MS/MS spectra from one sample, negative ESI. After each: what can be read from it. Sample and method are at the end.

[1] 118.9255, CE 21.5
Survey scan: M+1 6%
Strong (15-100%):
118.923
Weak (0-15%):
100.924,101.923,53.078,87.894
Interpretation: Likely inorganic or metal-containing ion. It comes off at 14.9 min.

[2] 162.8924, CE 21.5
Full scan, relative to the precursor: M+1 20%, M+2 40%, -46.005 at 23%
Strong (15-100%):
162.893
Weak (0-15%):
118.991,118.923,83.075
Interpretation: Likely inorganic or metal-containing ion. A better scan would help confirm this. It comes off at 14.9 min.

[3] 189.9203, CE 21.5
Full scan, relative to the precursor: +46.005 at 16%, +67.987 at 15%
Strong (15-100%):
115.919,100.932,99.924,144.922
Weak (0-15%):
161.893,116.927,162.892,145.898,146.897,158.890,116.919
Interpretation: Likely inorganic or metal-containing ion. It comes off at 14.8 min.

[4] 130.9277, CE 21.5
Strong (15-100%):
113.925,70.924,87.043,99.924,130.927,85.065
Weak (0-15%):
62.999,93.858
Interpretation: Likely inorganic or metal-containing ion. The spectrum may be mixed. It comes off at 14.9 min.

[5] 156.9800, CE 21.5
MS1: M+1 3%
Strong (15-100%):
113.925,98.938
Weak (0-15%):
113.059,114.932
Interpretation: Likely inorganic or metal-containing ion. It comes off at 14.8 min.

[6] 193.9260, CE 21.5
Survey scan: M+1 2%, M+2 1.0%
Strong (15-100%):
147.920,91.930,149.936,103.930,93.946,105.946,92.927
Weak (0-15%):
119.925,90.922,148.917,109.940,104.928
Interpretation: Likely inorganic or metal-containing ion. It comes off at 14.9 min.

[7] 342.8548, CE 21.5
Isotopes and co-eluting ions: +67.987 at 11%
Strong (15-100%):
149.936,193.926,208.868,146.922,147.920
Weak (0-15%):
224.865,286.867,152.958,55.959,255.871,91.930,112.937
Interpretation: Likely inorganic or metal-containing ion. It comes off at 14.9 min.

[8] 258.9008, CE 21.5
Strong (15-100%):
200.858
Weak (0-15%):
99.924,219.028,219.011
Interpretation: Likely inorganic or metal-containing ion. It comes off at 14.9 min.

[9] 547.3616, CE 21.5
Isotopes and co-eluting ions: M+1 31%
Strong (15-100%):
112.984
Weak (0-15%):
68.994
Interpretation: The ion is C30H50F3O5-. Another ion of the same compound would help confirm this. It comes off at 14.9 min.

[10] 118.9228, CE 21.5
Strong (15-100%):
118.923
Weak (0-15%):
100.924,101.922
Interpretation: Likely inorganic or metal-containing ion. A better scan would help confirm this. It comes off at 14.9 min.

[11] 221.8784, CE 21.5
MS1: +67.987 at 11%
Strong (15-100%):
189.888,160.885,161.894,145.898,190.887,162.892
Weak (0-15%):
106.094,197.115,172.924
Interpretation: Likely inorganic or metal-containing ion. It comes off at 14.9 min.

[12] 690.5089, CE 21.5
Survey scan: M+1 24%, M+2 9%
Strong (15-100%):
255.233 [C16H31O2-],690.506 [C37H73NO8P- precursor]
Weak (0-15%):
452.278 [C21H43NO7P-]
Interpretation: A weak lead: PE 32:0, C37H74NO8P, [M-H]-. It comes off at 14.9 min.

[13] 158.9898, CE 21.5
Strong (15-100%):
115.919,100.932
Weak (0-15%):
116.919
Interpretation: Likely inorganic or metal-containing ion. The spectrum may be mixed. It comes off at 14.9 min.

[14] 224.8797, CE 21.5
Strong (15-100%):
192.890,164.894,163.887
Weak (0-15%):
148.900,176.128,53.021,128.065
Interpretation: Likely inorganic or metal-containing ion. It comes off at 14.9 min.

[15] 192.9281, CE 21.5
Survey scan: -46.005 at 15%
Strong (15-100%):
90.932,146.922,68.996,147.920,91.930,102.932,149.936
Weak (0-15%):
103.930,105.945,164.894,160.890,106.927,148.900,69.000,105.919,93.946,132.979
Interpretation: Likely inorganic or metal-containing ion. It comes off at 14.9 min.

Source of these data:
Species: Solanum lycopersicum
Instrument: Thermo Q Exactive Plus Orbitrap
Study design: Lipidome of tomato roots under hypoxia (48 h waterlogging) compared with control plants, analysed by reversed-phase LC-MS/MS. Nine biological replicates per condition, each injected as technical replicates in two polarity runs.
This injection: extract: isopropanol/chloroform/methanol lipid extraction; method: C30 reversed phase, negative mode; strain: Moneymaker; treatment: hypoxia (48 h waterlogging); material: roots
Project: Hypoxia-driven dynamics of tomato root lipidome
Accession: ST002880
